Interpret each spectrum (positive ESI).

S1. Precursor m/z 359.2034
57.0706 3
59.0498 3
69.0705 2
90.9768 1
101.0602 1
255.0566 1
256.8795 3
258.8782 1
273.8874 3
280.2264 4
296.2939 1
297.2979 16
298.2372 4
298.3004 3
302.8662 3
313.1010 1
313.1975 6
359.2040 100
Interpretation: Tentative composition C16H32NaO7+. The call may need more than this one scan. Retention time: 2747 s.

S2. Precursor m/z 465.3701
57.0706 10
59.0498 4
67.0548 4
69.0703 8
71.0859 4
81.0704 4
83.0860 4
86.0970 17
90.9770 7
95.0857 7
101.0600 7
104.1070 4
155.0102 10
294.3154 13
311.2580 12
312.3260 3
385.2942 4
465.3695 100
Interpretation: Small ions: 104.1070 C5H14NO+, 101.0600 C5H9O2+, 95.0857 C7H11+, 86.0970 C5H12N+, 83.0860 C6H11+, 81.0704 C6H9+, 71.0859 C5H11+, 69.0703 C5H9+, 67.0548 C5H7+, 59.0498 C3H7O+, 57.0706 C4H9+. Retention time: 2727 s.

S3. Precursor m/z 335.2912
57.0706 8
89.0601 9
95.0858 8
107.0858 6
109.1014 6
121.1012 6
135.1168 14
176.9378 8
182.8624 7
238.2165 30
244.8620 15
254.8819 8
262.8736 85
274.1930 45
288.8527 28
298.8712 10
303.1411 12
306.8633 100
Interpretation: Small ions: 135.1168 C10H15+, 121.1012 C9H13+, 109.1014 C8H13+, 107.0858 C8H11+, 95.0858 C7H11+, 89.0601 C4H9O2+, 57.0706 C4H9+. Retention time: 2716 s.

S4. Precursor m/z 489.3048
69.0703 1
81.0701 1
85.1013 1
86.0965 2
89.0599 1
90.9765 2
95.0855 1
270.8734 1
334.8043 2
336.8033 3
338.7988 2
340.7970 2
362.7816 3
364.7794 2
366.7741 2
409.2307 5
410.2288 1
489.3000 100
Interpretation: Small ions: 95.0855 C7H11+, 89.0599 C4H9O2+, 86.0965 C5H12N+, 85.1013 C6H13+, 81.0701 C6H9+, 69.0703 C5H9+. Retention time: 2745 s.

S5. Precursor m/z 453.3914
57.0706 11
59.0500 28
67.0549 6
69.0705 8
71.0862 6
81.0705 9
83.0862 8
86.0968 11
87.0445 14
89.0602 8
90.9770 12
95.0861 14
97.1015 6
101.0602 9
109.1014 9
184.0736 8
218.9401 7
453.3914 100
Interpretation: Small ions: 109.1014 C8H13+, 101.0602 C5H9O2+, 97.1015 C7H13+, 95.0861 C7H11+, 89.0602 C4H9O2+, 87.0445 C4H7O2+, 86.0968 C5H12N+, 83.0862 C6H11+, 81.0705 C6H9+, 71.0862 C5H11+, 69.0705 C5H9+, 67.0549 C5H7+, 57.0706 C4H9+. Retention time: 2735 s.

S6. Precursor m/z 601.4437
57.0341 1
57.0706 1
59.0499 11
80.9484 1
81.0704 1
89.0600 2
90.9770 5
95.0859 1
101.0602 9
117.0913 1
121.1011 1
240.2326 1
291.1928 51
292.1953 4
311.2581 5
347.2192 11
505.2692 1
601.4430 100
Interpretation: Tentative composition C35H62NaO6+. Retention time: 2734 s.
Annotated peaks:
- 59.0499 C3H7O+
- 101.0602 C5H9O2+
- 291.1928 C16H28NaO3+
- 311.2581 C19H35O3+
- 347.2192 C19H32NaO4+
- 601.4430 C35H62NaO6+ (precursor)

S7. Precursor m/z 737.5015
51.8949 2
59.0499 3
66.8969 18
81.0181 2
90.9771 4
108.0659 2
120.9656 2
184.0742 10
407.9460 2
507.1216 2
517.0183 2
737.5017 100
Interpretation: Small ions: 108.0659 C3H10NO3+, 59.0499 C3H7O+. Retention time: 2726 s.

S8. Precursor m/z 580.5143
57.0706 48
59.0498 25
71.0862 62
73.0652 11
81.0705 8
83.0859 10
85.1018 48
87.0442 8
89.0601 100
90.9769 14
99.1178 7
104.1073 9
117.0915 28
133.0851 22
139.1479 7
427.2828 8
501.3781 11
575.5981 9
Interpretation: C32H70NO7+; most likely C32H66O7 as [M+NH4]+. No structure assigned. Likely class: Organooxygen compounds. (p = 0.89). Retention time: 2727 s.
Chance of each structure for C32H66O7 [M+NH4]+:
- 0.17 CCCCCCCCCCCCCCCCCCCCOCCOCCOCCOCCOCCOCCO (in silico)
- 0.04 CCCCCCCCCCOCCOCCOCCOCCOCCOCCOCCCCCCCCCC
- 0.79 other
Annotated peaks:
- 57.0706 C4H9+
- 59.0498 C3H7O+
- 71.0862 C5H11+
- 73.0652 C4H9O+
- 81.0705 C6H9+
- 83.0859 C6H11+
- 85.1018 C6H13+
- 87.0442 C4H7O2+
- 99.1178 C7H15+
- 117.0915 C6H13O2+
- 139.1479 C10H19+

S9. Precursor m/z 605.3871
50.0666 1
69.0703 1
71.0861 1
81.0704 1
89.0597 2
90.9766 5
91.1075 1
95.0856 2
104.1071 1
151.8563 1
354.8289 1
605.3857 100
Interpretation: Small ions: 104.1071 C5H14NO+, 95.0856 C7H11+, 89.0597 C4H9O2+, 81.0704 C6H9+, 71.0861 C5H11+, 69.0703 C5H9+. Retention time: 2751 s.

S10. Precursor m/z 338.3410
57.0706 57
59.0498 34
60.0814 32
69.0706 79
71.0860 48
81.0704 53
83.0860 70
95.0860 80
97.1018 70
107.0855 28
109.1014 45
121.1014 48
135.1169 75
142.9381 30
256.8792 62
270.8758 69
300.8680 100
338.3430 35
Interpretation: Composition C22H44NO+; not identified further. May be an in-source fragment. (p = 0.99). Retention time: 2742 s.
Annotated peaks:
- 57.0706 C4H9+
- 59.0498 C3H7O+
- 60.0814 C3H10N+
- 69.0706 C5H9+
- 71.0860 C5H11+
- 81.0704 C6H9+
- 83.0860 C6H11+
- 95.0860 C7H11+
- 97.1018 C7H13+
- 107.0855 C8H11+
- 109.1014 C8H13+
- 121.1014 C9H13+
- 135.1169 C10H15+
- 338.3430 C22H44NO+ (precursor)

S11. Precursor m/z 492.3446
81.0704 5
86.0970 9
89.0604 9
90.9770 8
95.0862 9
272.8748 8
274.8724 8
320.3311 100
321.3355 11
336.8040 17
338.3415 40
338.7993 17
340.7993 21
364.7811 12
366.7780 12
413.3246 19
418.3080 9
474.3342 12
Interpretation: Probably LPE O-20:2, C25H50NO6P, as [M+H]+. (p = 0.83). Retention time: 2748 s.
Annotated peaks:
- 81.0704 C6H9+
- 86.0970 C5H12N+
- 95.0862 C7H11+
- 320.3311 C22H42N+
- 338.3415 C22H44NO+
- 418.3080 C22H45NO4P+
- 474.3342 C25H49NO5P+

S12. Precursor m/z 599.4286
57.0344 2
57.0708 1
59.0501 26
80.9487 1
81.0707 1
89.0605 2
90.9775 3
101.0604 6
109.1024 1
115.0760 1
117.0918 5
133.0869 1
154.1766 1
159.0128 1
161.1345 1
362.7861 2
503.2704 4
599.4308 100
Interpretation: Small ions: 117.0918 C6H13O2+, 101.0604 C5H9O2+, 89.0605 C4H9O2+, 81.0707 C6H9+. Retention time: 2744 s.

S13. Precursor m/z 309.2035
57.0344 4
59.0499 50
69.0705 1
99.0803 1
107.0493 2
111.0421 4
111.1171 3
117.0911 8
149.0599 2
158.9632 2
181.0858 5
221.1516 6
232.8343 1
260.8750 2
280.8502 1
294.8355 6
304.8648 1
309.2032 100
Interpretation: Tentatively 2,2,4-Trimethyl-1,3-pentadienol diisobutyrate, CC(C)C(=O)OCC(C)(C)C(OC(=O)C(C)C)C(C)C or a related isomer (C16H30O4, [M+Na]+). (p = 0.61). Retention time: 2732 s.
Chance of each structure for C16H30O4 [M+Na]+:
- 0.30 2,2,4-Trimethyl-1,3-pentadienol diisobutyrate, CC(C)C(=O)OCC(C)(C)C(OC(=O)C(C)C)C(C)C
- 0.70 other
Annotated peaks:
- 57.0344 C3H5O+
- 59.0499 C3H7O+
- 107.0493 C7H7O+
- 111.0421 C4H8NaO2+
- 111.1171 C8H15+
- 117.0911 C6H13O2+
- 221.1516 C12H22NaO2+
- 309.2032 C16H30NaO4+ (precursor)

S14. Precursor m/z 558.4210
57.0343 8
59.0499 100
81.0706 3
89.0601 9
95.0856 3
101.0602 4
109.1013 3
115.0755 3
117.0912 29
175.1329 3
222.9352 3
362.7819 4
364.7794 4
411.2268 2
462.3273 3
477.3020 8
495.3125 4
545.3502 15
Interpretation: [M+NH4]+ of C27H56O10; best candidate, uncertain: PPG (9), CC(O)COC(C)COC(C)COC(C)COC(C)COC(C)COC(C)COC(C)COC(C)CO. Likely class: Organooxygen compounds. (p = 0.56). Retention time: 2740 s.
Chance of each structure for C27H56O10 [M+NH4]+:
- 0.56 PPG (9), CC(O)COC(C)COC(C)COC(C)COC(C)COC(C)COC(C)COC(C)COC(C)CO
- 0.44 other
Annotated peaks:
- 57.0343 C3H5O+
- 59.0499 C3H7O+
- 89.0601 C4H9O2+
- 117.0912 C6H13O2+

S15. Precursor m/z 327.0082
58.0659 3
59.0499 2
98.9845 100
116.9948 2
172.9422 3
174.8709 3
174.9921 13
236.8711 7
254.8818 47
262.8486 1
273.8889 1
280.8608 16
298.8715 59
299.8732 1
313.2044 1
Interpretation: Tentative composition C9H19Cl3O4P+. Some main peaks are unassigned, so the spectrum may be mixed. Retention time: 2729 s.

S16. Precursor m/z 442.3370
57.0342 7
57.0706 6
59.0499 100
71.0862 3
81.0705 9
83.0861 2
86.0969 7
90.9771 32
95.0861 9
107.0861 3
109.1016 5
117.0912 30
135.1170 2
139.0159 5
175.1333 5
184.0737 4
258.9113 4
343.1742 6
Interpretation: [M+NH4]+ of C21H44O8; probably PPG (7), CC(O)COC(C)COC(C)COC(C)COC(C)COC(C)COC(C)CO or a near isomer. Likely class: Organooxygen compounds. (p = 0.90). Retention time: 2716 s.
Chance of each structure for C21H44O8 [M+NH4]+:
- 0.33 PPG (7), CC(O)COC(C)COC(C)COC(C)COC(C)COC(C)COC(C)CO
- 0.06 CC(O)COCC(C)OCC(C)OCC(C)OCC(C)OCC(C)OCC(C)O
- 0.61 other
Annotated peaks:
- 57.0342 C3H5O+
- 57.0706 C4H9+
- 59.0499 C3H7O+
- 81.0705 C6H9+
- 95.0861 C7H11+
- 109.1016 C8H13+
- 117.0912 C6H13O2+
- 175.1333 C9H19O3+

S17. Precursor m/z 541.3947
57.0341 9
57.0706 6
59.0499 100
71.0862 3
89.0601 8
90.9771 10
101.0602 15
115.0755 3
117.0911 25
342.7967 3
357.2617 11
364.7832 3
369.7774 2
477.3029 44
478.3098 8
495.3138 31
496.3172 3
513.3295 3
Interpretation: [M+H]+ of C27H56O10; best candidate, uncertain: PPG (9), CC(O)COC(C)COC(C)COC(C)COC(C)COC(C)COC(C)COC(C)COC(C)CO. Likely class: Organooxygen compounds. (p = 0.59). Retention time: 2740 s.
Chance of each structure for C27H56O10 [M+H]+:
- 0.59 PPG (9), CC(O)COC(C)COC(C)COC(C)COC(C)COC(C)COC(C)COC(C)COC(C)CO
- 0.41 other
Annotated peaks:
- 57.0341 C3H5O+
- 57.0706 C4H9+
- 59.0499 C3H7O+
- 89.0601 C4H9O2+
- 101.0602 C5H9O2+
- 117.0911 C6H13O2+

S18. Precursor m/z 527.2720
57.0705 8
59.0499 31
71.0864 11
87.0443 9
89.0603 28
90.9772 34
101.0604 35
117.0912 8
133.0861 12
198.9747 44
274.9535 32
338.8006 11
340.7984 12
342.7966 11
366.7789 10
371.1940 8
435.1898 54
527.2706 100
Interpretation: Small ions: 133.0861 C6H13O3+, 117.0912 C6H13O2+, 101.0604 C5H9O2+, 89.0603 C4H9O2+, 87.0443 C4H7O2+, 59.0499 C3H7O+, 57.0705 C4H9+. Retention time: 2739 s.

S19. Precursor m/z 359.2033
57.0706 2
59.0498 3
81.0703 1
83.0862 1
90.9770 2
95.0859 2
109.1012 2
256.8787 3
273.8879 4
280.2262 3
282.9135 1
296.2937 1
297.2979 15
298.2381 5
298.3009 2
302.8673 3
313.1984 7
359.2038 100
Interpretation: Mass differences fit CH2O2 to 313.1984. Small ions: 109.1012 C8H13+, 95.0859 C7H11+, 83.0862 C6H11+, 81.0703 C6H9+, 59.0498 C3H7O+, 57.0706 C4H9+. Retention time: 2722 s.

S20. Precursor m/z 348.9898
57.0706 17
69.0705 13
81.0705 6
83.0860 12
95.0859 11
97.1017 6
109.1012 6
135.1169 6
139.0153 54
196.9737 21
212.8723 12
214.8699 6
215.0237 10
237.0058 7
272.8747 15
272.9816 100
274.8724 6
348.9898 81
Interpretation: Composition C9H18Cl3NaO4P+; not identified further. Retention time: 2748 s.

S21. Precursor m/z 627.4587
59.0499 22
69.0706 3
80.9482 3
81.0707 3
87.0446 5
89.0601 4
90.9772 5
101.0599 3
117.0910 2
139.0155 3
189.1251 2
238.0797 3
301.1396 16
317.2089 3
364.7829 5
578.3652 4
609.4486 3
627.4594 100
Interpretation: Tentative composition C37H64NaO6+. Retention time: 2744 s.
Annotated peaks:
- 59.0499 C3H7O+
- 69.0706 C5H9+
- 81.0707 C6H9+
- 87.0446 C4H7O2+
- 101.0599 C5H9O2+
- 117.0910 C6H13O2+
- 189.1251 C11H18NaO+
- 317.2089 C18H30NaO3+
- 609.4486 C37H62NaO5+
- 627.4594 C37H64NaO6+ (precursor)

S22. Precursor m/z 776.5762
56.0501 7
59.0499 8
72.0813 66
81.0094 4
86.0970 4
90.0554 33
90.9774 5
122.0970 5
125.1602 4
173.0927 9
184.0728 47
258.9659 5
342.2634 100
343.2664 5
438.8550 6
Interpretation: Small ions: 173.0927 C7H13N2O3+, 122.0970 C8H12N+, 90.0554 C3H8NO2+, 72.0813 C4H10N+, 59.0499 C3H7O+, 56.0501 C3H6N+. Retention time: 2731 s.

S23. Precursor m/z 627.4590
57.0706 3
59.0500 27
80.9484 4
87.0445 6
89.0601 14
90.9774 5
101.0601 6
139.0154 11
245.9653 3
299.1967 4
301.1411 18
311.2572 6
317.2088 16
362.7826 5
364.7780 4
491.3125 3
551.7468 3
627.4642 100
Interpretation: Tentative composition C37H64NaO6+. Retention time: 2717 s.
Annotated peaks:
- 57.0706 C4H9+
- 59.0500 C3H7O+
- 87.0445 C4H7O2+
- 101.0601 C5H9O2+
- 301.1411 C16H22NaO4+
- 311.2572 C17H36NaO3+
- 317.2088 C18H30NaO3+
- 627.4642 C37H64NaO6+ (precursor)

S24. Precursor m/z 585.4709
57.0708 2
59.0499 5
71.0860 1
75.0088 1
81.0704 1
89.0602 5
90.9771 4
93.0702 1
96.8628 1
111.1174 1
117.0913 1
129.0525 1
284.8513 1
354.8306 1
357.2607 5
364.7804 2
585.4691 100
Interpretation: C32H66NaO7+; most likely C32H66O7 as [M+Na]+. No structure assigned. This ion alone may not settle the call. (p = 0.83). Retention time: 2725 s.
Annotated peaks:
- 57.0708 C4H9+
- 59.0499 C3H7O+
- 71.0860 C5H11+
- 75.0088 C2H3O3+
- 81.0704 C6H9+
- 93.0702 C7H9+
- 111.1174 C8H15+
- 117.0913 C6H13O2+
- 129.0525 C4H10NaO3+
- 585.4691 C32H66NaO7+ (precursor)

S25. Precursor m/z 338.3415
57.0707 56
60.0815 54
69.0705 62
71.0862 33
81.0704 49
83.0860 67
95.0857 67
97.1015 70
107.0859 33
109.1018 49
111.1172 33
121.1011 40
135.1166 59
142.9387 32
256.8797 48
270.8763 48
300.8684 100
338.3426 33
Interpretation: Composition C22H44NO+; not identified further. May be an in-source fragment. (p = 1.00). Retention time: 2717 s.
Annotated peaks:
- 57.0707 C4H9+
- 60.0815 C3H10N+
- 69.0705 C5H9+
- 71.0862 C5H11+
- 81.0704 C6H9+
- 83.0860 C6H11+
- 95.0857 C7H11+
- 97.1015 C7H13+
- 107.0859 C8H11+
- 109.1018 C8H13+
- 111.1172 C8H15+
- 121.1011 C9H13+
- 135.1166 C10H15+
- 338.3426 C22H44NO+ (precursor)

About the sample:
Source: Bathymodiolus azoricus
Mass spectrometer: Q Exactive
Study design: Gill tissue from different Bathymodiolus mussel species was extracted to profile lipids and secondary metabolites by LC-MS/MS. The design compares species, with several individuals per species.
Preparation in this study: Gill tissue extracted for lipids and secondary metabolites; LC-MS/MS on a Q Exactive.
Sample: material: gill tissue
Title: Bathymodiolus comp
Accession: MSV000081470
